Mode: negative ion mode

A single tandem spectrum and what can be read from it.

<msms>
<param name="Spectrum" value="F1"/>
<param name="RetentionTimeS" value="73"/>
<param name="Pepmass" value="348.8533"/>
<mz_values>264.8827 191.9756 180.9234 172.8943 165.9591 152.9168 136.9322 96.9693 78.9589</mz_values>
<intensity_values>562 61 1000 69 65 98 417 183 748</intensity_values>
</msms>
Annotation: Likely inorganic or metal-containing ion.
